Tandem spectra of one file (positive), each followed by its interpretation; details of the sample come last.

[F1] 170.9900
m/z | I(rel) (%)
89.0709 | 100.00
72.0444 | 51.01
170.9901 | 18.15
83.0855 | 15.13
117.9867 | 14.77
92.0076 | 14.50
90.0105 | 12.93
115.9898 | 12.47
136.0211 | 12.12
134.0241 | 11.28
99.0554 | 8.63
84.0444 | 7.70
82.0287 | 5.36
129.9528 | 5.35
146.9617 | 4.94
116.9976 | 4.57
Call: Formula: undetermined. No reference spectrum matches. Eluted at 9.7 min.

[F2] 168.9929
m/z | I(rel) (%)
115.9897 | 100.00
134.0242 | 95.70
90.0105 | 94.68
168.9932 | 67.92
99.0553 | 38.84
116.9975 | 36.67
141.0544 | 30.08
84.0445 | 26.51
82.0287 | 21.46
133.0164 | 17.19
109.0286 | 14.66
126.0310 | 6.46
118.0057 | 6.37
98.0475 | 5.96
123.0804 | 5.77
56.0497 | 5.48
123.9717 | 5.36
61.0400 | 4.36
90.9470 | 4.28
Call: Composition C5H6NaO3S+; not identified further. Another ion of the same compound would help confirm this. Some main peaks are unassigned, so the spectrum may be mixed. Eluted at 9.7 min.

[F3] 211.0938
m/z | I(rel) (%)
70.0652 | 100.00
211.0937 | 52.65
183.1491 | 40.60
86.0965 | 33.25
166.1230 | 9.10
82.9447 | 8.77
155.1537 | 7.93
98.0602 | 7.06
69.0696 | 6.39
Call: Low-mass fragments fit 70.0652 C4H8N+, 69.0696 C5H9+. Often a marker: 70.0652 (proline immonium); isomers are possible. Formula: undetermined. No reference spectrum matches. Eluted at 9.7 min.

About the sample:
Sample origin: Homo sapiens
Material: serum (reference material SRM 971)
Method: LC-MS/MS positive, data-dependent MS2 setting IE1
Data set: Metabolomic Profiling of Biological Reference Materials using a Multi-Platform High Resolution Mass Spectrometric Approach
Tags: Metabolomics, Biofluid
